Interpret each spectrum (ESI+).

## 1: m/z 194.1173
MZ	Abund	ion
58.066	0.15	C3H8N+
71.952	0.06
107.049	0.03	C7H7O+ (loss of C4H9NO)
111.968	0.04
112.967	0.04
112.978	0.02
130.989	0.04
135.044	0.58	C8H7O2+ (loss of C3H9N)
136.048	0.03
194.117	1.00	C11H16NO2+ (precursor)
ID: C11H16NO2+; most likely C11H16NO2 as [M]+. No structure assigned. Confidence 0.80. Retention 7.3 min.
Candidates for C11H16NO2 [M]+, with the chance of each: (4-carboxyphenyl)methyl-trimethylazanium, C[N+](C)(C)Cc1ccc(C(=O)O)cc1, p=0.48; (3-carboxyphenyl)methyl-trimethylazanium, C[N+](C)(C)Cc1cccc(C(=O)O)c1, p=0.03; something else, p=0.49

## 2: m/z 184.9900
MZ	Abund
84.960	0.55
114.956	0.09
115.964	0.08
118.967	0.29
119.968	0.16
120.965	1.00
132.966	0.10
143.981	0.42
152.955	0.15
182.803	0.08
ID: Reads as inorganic or metal-containing ion. Confidence 0.80. Retention 7.0 min.

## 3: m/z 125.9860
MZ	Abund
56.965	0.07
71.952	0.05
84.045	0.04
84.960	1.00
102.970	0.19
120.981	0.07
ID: Probably not a sample metabolite as such: calcium adduct ion, CaC3H4NO2+. Confidence 0.65. Retention 7.0 min.

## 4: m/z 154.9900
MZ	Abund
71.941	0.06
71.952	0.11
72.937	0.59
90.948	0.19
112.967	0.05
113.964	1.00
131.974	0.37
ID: Reads as inorganic or metal-containing ion. Confidence 0.80. Retention 7.1 min.

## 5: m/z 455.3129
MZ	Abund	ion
71.078	0.01
123.042	0.02	C5H8NaO2+
178.097	0.01
321.276	0.02	C19H38NaO2+
355.260	0.17	C22H36NaO2+
455.313	1.00	C27H44NaO4+ (precursor)
ID: C27H44NaO4+; most likely C27H44O4 as [M+Na]+. No structure assigned. This scan alone may not settle the call. Confidence 0.85. Retention 7.3 min.

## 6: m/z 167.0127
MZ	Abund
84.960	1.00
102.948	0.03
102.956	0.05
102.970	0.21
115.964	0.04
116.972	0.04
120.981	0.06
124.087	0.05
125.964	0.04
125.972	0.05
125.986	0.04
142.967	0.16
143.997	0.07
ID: Reads as inorganic or metal-containing ion. Confidence 0.80. Retention 7.4 min.

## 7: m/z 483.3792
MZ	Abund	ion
55.938	0.02
163.905	0.02
193.120	0.22	C10H18NaO2+
264.240	0.02
278.083	0.02
305.373	0.02
313.250	0.17	C20H34NaO+
319.261	0.03	C19H36NaO2+
331.260	0.20	C20H36NaO2+
441.336	0.02
483.384	1.00	C30H52NaO3+ (precursor)
ID: Best ion formula, uncertain: C30H52NaO3+. This scan alone may not settle the call. Confidence 0.68. Retention 7.4 min.

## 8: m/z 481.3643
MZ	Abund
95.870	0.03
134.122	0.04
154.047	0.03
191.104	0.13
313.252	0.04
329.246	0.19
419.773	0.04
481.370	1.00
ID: Candidate ion formulas, none certain: C30H50NaO3+ (score 0.11, explains 57%). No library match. Retention 7.4 min.

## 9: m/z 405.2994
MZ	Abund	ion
57.940	0.04
64.978	0.10
150.067	0.06
151.076	1.00	C9H11O2+
152.079	0.05
191.107	0.21	C12H15O2+
200.953	0.08
282.945	0.05
387.289	0.05	C25H39O3+ (loss of H2O)
405.301	0.07	C25H41O4+ (precursor)
ID: Tentatively 11'-Carboxy-gamma-chromanol, Cc1c(O)cc2c(c1C)OC(C)(CCCC(C)CCCC(C)CCC(=O)O)CC2 or a related isomer (C25H40O4, [M+H]+). Confidence 0.70. Retention 7.4 min.
Candidates for C25H40O4 [M+H]+, with the chance of each: 11'-Carboxy-gamma-chromanol, Cc1c(O)cc2c(c1C)OC(C)(CCCC(C)CCCC(C)CCC(=O)O)CC2, p=0.70; something else, p=0.30

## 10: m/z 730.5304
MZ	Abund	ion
89.060	0.19	C4H9O2+
133.086	0.12	C6H13O3+
255.232	1.00	C16H31O2+
256.235	0.06
ID: Likely CCCCCCCCCCCCCC(=O)OCCOCCOCCOCCOCCOCCOCCOCCOCCOCCOCCO or a close isomer (C36H72O13, [M+NH4]+). Confidence 0.73. Retention 7.4 min.
Candidates for C36H72O13 [M+NH4]+, with the chance of each: CCCCCCCCCCCCCC(=O)OCCOCCOCCOCCOCCOCCOCCOCCOCCOCCOCCO, p=0.73; something else, p=0.27

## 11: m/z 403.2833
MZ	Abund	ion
53.936	0.04
109.011	0.04
135.015	0.04
136.076	0.97
137.078	0.05
151.075	1.00	C9H11O2+
177.091	0.09	C11H13O2+
191.106	0.46	C12H15O2+
205.122	0.36	C13H17O2+
403.285	0.07	C25H39O4+ (precursor)
ID: Ion formula C25H39O4+; adduct and structure open. This scan alone may not settle the call. Confidence 0.97. Retention 7.1 min.

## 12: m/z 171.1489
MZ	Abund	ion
55.055	0.03	C4H7+
72.045	0.59	C3H6NO+ (loss of C6H13N)
83.086	0.18	C6H11+ (loss of C3H8N2O)
88.953	0.11
89.071	0.77	C3H9N2O+ (loss of C6H10)
89.940	0.03
100.112	0.03
107.950	0.03
116.972	0.03
125.961	0.03
130.966	0.11
148.977	0.26
171.149	1.00	C9H19N2O+ (precursor)
ID: Tentatively 3-Cyclohexyl-1,1-dimethylurea, CN(C)C(=O)NC1CCCCC1 (C9H18N2O, [M+H]+). Confidence 0.57. Retention 6.8 min.
Candidates for C9H18N2O [M+H]+, with the chance of each: 3-Cyclohexyl-1,1-dimethylurea, CN(C)C(=O)NC1CCCCC1, p=0.57; something else, p=0.43

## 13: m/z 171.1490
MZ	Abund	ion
55.055	0.07	C4H7+
72.045	0.61	C3H6NO+ (loss of C6H13N)
72.937	0.04
83.086	0.18	C6H11+ (loss of C3H8N2O)
88.953	0.10
89.071	0.89	C3H9N2O+ (loss of C6H10)
89.940	0.07
116.972	0.03
125.961	0.04
130.966	0.08
148.977	0.24
171.149	1.00	C9H19N2O+ (precursor)
ID: Tentatively 3-Cyclohexyl-1,1-dimethylurea, CN(C)C(=O)NC1CCCCC1 (C9H18N2O, [M+H]+). Confidence 0.58. Retention 7.3 min.
Candidates for C9H18N2O [M+H]+, with the chance of each: 3-Cyclohexyl-1,1-dimethylurea, CN(C)C(=O)NC1CCCCC1, p=0.58; something else, p=0.42

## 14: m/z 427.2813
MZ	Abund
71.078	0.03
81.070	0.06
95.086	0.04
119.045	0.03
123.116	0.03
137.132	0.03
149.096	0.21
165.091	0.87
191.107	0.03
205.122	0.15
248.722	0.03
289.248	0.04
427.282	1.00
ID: Low-mass fragments fit 149.096 C10H13O+, 81.070 C6H9+. Candidate ion formulas, none certain: C22H39N2O6+ (score 0.15, explains 91%). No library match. Retention 7.1 min.

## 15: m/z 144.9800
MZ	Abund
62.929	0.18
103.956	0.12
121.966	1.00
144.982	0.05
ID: Reads as inorganic or metal-containing ion. This scan alone may not settle the call. Confidence 0.78. Retention 6.9 min.

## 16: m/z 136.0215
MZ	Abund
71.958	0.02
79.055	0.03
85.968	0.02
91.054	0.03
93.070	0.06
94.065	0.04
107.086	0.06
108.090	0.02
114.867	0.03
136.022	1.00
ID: Best ion formula, uncertain: C7H6NS+. This spectrum alone may not be enough to confirm it. Retention 7.0 min.

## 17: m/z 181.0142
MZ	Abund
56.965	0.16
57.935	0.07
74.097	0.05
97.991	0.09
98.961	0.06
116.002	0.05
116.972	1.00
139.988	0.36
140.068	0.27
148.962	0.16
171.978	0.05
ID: Reads as inorganic or metal-containing ion. Confidence 0.80. Retention 6.8 min.

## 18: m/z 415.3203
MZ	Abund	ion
69.070	0.09	C5H9+
80.948	0.09
83.086	0.09	C6H11+
90.977	0.07
109.101	0.07	C8H13+
120.108	0.06
121.064	0.06
123.117	0.09	C9H15+
165.091	0.14	C10H13O2+
173.096	0.10	C12H13O+
201.127	0.09	C14H17O+
285.219	0.16
397.310	0.36	C27H41O2+ (loss of H2O)
415.320	1.00	C27H43O3+ (precursor)
ID: C27H43O3+; most likely C27H42O3 as [M+H]+. No structure assigned. Confidence 0.73. Retention 6.9 min.
Candidates for C27H42O3 [M+H]+, with the chance of each: 7-Nor-Ergosterolide, C=C(CCC(C)C1CCC2C3=C(CCC21C)C1(C)CCC(O)CC1C(=O)O3)C(C)C, p=0.29; CC(C)=C(C)CCC(C)C1CCC2C3=C(CCC21C)C1(C)CCC(O)CC1C(=O)O3, p=0.09; delta7-Dafachronic acid, CC(CCCC(C)C1CCC2C3=CCC4CC(=O)CCC4(C)C3CCC21C)C(=O)O, p=0.08; C=C(CCC(C)C1CCC2=C3OC(=O)C4CC(O)CCC4(C)C3CCC21C)C(C)C, p=0.06; something else, p=0.48

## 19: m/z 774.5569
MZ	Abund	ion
89.060	0.19	C4H9O2+
133.086	0.10	C6H13O3+
255.232	1.00	C16H31O2+
256.235	0.07
ID: Likely CCCCCCCCCCCCCC(=O)OCCOCCOCCOCCOCCOCCOCCOCCOCCOCCOCCOCCO or a close isomer (C38H76O14, [M+NH4]+). Confidence 0.71. Retention 7.3 min.
Candidates for C38H76O14 [M+NH4]+, with the chance of each: CCCCCCCCCCCCCC(=O)OCCOCCOCCOCCOCCOCCOCCOCCOCCOCCOCCOCCO, p=0.71; something else, p=0.29

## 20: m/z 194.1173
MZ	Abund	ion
58.066	0.18	C3H8N+
71.952	0.14
112.967	0.04
112.978	0.04
130.988	0.05
135.044	0.57	C8H7O2+ (loss of C3H9N)
194.118	1.00	C11H16NO2+ (precursor)
ID: C11H16NO2+; most likely C11H16NO2 as [M]+. No structure assigned. Confidence 0.81. Retention 6.8 min.
Candidates for C11H16NO2 [M]+, with the chance of each: (4-carboxyphenyl)methyl-trimethylazanium, C[N+](C)(C)Cc1ccc(C(=O)O)cc1, p=0.48; (3-carboxyphenyl)methyl-trimethylazanium, C[N+](C)(C)Cc1cccc(C(=O)O)c1, p=0.03; something else, p=0.49

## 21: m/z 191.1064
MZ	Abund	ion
135.081	0.05	C9H11O+ (loss of C3H4O)
149.024	0.06
173.096	0.05	C12H13O+ (loss of H2O)
191.107	1.00	C12H15O2+ (precursor)
ID: C12H15O2+; most likely C12H14O2 as [M+H]+. No structure assigned. Confidence 0.72. Retention 7.4 min.
Candidates for C12H14O2 [M+H]+, with the chance of each: 1-(6-hydroxy-2,3-dihydro-1H-inden-5-yl)propan-1-one, CCC(=O)c1cc2c(cc1O)CCC2, p=0.13; 1-(4-hydroxy-2,3-dihydro-1H-inden-5-yl)propan-1-one, CCC(=O)c1ccc2c(c1O)CCC2, p=0.08; 6-methoxy-8-methyl-3,4-dihydro-2H-naphthalen-1-one, COc1cc(C)c2c(c1)CCCC2=O, p=0.07; something else, p=0.72

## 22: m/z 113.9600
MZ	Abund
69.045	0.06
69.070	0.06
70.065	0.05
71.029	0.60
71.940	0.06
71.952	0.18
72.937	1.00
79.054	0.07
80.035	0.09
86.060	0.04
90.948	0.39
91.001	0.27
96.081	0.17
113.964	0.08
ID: No formula scored well. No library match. Retention 7.0 min.

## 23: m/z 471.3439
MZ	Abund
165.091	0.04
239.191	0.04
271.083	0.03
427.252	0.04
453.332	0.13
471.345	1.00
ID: Best ion formula, uncertain: C28H48NaO4+. Retention 7.4 min.

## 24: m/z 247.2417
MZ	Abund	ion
70.906	0.06
81.070	0.10	C6H9+
93.070	0.13	C7H9+
95.086	0.22	C7H11+
107.085	0.22	C8H11+
121.101	0.31	C9H13+
123.116	0.07	C9H15+
124.087	1.00
135.117	0.26	C10H15+
149.133	0.10	C11H17+ (loss of C7H14)
247.242	0.49	C18H31+ (precursor)
ID: Ion formula C18H31+; adduct and structure open. This scan alone may not settle the call. Confidence 0.96. Retention 7.0 min.
Candidates, with the chance of each: octadeca-7,9,12-trien-6-ol, CCCCCC=CCC=CC=CC(O)CCCCC as [M+H-H2O]+, p=0.14; octadeca-3,6,9,11-tetraene, CCC=CCC=CCC=CC=CCCCCCC as [M+H]+, p=0.10; something else, p=0.76

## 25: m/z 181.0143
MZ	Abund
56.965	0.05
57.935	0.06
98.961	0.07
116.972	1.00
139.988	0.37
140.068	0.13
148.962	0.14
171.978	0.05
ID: Reads as inorganic or metal-containing ion. Confidence 0.80. Retention 7.4 min.

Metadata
Organism: Rattus norvegicus
Mass spectrometer: Q Exactive
Preparation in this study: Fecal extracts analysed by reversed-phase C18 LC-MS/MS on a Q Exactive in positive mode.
Setting: chronic disruption of rhythms
Material: feces
Treatment: control diet
Project: ONR Primary - Rat - fecal
Repository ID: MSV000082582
